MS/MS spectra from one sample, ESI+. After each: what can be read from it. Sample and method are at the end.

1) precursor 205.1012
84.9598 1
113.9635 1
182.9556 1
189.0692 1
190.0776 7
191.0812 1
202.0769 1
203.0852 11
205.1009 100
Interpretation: Ion formula C16H13+; adduct and structure open. It comes off at 261 s.

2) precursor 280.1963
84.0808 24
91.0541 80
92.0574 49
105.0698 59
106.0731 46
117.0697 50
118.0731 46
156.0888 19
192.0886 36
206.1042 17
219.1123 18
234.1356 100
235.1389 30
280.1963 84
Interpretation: No formula scored well. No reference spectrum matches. It comes off at 261 s.

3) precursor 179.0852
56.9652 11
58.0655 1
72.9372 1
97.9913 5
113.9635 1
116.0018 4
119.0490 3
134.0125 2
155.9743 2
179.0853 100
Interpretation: Best ion formula, uncertain: C14H11+. May be an in-source fragment. It comes off at 262 s.

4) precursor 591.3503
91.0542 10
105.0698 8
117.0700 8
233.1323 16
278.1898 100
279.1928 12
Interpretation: Tentative formulas, best first: C29H55N2O6S2+ 0.10. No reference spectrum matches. It comes off at 262 s.

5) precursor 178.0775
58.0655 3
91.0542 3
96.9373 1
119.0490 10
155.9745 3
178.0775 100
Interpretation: No formula scored well. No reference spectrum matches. It comes off at 262 s.

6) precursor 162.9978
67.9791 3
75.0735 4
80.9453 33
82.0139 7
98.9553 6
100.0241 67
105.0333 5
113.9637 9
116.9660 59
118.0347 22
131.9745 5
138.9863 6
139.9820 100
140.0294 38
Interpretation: Likely inorganic or metal-containing ion. A better scan would help confirm this. Estimated probability 0.78. It comes off at 278 s.

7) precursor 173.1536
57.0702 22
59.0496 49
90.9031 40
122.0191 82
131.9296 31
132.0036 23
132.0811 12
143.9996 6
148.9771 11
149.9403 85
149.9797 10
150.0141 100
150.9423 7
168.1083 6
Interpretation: Ion formula C10H21O2+; adduct and structure open. Much of the strong signal is not assigned to this ion. It comes off at 280 s.

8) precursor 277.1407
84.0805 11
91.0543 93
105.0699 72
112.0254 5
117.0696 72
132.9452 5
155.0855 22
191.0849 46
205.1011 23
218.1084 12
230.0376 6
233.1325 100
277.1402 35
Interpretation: No formula scored well. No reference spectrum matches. It comes off at 290 s.

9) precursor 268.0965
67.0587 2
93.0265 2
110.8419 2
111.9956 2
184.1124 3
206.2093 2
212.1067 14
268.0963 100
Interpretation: Ion formula C16H14NO3+; adduct and structure open. Likely class: Coumarins and derivatives. Estimated probability 0.97. It comes off at 292 s.
Possible structures (probability): 0.30 Coumarin 343, O=C(O)c1cc2cc3c4c(c2oc1=O)CCCN4CCC3 as [M+H-H2O]+; 0.04 1-(4-methoxyphenyl)-4-phenylazetidine-2,3-dione, COc1ccc(N2C(=O)C(=O)C2c2ccccc2)cc1 as [M+H]+; 0.66 other
Fragment ions: 268.0963: precursor; 212.1067: C14H14NO+ (loss of C2O2); 184.1124: C13H14N+ (loss of C3O3)

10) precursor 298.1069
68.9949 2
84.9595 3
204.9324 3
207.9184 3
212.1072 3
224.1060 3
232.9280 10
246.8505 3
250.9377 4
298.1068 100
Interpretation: Losses from the precursor: C2H2O3 to 224.1060, C3H2O3 to 212.1072. No formula scored well. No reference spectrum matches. It comes off at 294 s.

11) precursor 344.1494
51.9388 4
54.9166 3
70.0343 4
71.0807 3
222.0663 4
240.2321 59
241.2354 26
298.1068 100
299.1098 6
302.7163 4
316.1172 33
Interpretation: Likely formula C19H21NO5 ([M+H]+, ion C19H22NO5+). Estimated probability 0.84. It comes off at 295 s.
Fragment ions: 316.1172: C17H18NO5+ (loss of C2H4); 298.1068: C17H16NO4+ (loss of C2H6O)

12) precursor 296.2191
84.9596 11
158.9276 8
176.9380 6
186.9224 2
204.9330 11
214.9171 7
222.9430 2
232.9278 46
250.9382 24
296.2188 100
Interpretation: Likely inorganic or metal-containing ion. Estimated probability 0.80. It comes off at 319 s.

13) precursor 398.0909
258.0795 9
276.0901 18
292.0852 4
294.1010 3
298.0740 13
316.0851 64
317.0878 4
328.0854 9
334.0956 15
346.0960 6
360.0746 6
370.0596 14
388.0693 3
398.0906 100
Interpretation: Losses from the precursor: C2H4 to 370.0596. Tentative formulas, best first: C17H20NO8S+ 0.79. Assuming C17H20NO8S+: peaks explained: 370.0596 C15H16NO8S+, 360.0746 C14H18NO8S+, 328.0854 C14H18NO6S+, 316.0851 C13H18NO6S+, 298.0740 C13H16NO5S+, 258.0795 C11H16NO4S+. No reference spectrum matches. It comes off at 321 s.

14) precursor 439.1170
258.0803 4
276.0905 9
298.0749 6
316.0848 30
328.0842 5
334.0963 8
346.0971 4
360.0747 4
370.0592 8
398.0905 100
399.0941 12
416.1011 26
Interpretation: Tentative formulas, best first: C19H23N2O8S+ 0.66. Top candidate: [M+H]+ of C19H22N2O8S. Assuming C19H23N2O8S+: main product ions: 398.0905 C17H20NO8S+, 370.0592 C15H16NO8S+, 334.0963 C13H20NO7S+, 328.0842 C14H18NO6S+, 316.0848 C13H18NO6S+, 298.0749 C13H16NO5S+, 276.0905 C11H18NO5S+. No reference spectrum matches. It comes off at 324 s.

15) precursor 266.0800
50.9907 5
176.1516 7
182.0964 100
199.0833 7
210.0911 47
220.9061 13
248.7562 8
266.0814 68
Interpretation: Tentative formulas, best first: C16H12NO3+ 0.12. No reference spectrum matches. It comes off at 329 s.

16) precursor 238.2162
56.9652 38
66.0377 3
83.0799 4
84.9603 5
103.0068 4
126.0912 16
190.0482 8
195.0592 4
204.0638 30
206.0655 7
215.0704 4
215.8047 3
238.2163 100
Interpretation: Ion formula C15H28NO+; adduct and structure open. A better scan would help confirm this. It comes off at 330 s.

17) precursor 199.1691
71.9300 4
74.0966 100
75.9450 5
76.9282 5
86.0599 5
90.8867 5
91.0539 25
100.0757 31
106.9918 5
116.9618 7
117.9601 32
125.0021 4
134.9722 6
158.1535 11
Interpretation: Likely formula C12H22O2 ([M+H]+, ion C12H23O2+). Much of the strong signal is not assigned to this ion. It comes off at 331 s.

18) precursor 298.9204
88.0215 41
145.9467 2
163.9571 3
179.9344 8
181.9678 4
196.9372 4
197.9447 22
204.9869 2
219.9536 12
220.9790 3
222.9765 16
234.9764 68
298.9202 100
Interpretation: Likely inorganic or metal-containing ion. Estimated probability 0.80. It comes off at 337 s.

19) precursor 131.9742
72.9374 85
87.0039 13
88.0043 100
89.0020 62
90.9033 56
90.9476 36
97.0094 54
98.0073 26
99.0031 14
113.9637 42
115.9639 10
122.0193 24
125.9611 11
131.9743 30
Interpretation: Likely inorganic or metal-containing ion. Estimated probability 0.80. It comes off at 340 s.

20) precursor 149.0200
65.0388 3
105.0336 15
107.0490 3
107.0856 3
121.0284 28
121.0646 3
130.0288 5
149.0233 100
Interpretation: No formula scored well. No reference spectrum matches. It comes off at 356 s.

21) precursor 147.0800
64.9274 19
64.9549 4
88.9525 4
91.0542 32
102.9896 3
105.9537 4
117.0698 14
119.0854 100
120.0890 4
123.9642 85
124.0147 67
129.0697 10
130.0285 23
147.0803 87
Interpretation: Ion formula C10H11O+; adduct and structure open. It comes off at 368 s.

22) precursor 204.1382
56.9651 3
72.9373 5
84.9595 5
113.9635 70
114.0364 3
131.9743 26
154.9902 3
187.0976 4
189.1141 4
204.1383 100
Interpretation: Best ion formula, uncertain: C13H18NO+. This ion alone may not settle the call. It comes off at 373 s.

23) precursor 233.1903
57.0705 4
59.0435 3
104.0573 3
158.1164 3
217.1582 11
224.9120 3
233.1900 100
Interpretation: Best ion formula, uncertain: C16H25O+. Estimated probability 0.74. It comes off at 392 s.
Fragment ions: 233.1900: precursor; 217.1582: C15H21O+ (loss of CH4); 57.0705: C4H9+

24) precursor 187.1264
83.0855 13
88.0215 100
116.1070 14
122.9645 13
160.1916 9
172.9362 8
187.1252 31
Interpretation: [M+H]+ of C9H18N2S; best candidate, uncertain: 3-cyclohexyl-1,1-dimethylthiourea, CN(C)C(=S)NC1CCCCC1. Estimated probability 0.60. It comes off at 402 s.
Possible structures for C9H18N2S [M+H]+ (probability): 0.60 3-cyclohexyl-1,1-dimethylthiourea, CN(C)C(=S)NC1CCCCC1; 0.40 other
Fragment ions: 187.1252: precursor; 88.0215: C3H6NS+ (loss of C6H13N); 83.0855: C6H11+

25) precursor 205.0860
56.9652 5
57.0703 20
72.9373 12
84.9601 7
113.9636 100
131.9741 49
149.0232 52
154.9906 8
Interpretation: Ion formula C12H13O3+; adduct and structure open. A better scan would help confirm this. Much of the strong signal is not assigned to this ion. It comes off at 404 s.

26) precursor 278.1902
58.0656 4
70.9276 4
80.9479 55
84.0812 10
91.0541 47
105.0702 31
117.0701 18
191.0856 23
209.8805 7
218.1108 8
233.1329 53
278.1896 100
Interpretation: Ion formula C20H24N+; adduct and structure open. Likely class: Dibenzocycloheptenes. Estimated probability 1.00. It comes off at 415 s.
Fragment ions: 278.1896: precursor; 233.1329: C18H17+ (loss of C2H7N); 191.0856: C15H11+ (loss of C5H13N); 117.0701: C9H9+; 105.0702: C8H9+; 91.0541: C7H7+; 84.0812: C5H10N+; 58.0656: C3H8N+

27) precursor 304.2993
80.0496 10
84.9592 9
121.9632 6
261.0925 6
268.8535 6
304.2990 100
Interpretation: Ion formula C21H38N+; adduct and structure open. It comes off at 449 s.

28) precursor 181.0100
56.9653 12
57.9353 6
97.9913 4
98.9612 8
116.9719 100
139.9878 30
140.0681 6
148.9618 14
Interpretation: Likely inorganic or metal-containing ion. Estimated probability 0.80. It comes off at 467 s.

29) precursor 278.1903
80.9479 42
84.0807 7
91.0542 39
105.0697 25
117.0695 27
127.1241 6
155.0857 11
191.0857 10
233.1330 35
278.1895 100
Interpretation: Ion formula C20H24N+; adduct and structure open. Likely class: Dibenzocycloheptenes. Estimated probability 1.00. It comes off at 476 s.
Fragment ions: 278.1895: precursor; 233.1330: C18H17+ (loss of C2H7N); 191.0857: C15H11+ (loss of C5H13N); 155.0857: C12H11+; 117.0695: C9H9+; 105.0697: C8H9+; 91.0542: C7H7+; 84.0807: C5H10N+

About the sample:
Instrument: Q Exactive
Material: six sulfonamide standard mix
Run type: standard
Method: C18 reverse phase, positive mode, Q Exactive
Project: ONR Primary - Stool
Keywords: sleep, GNPS, ONR, Stool, Metabolomics
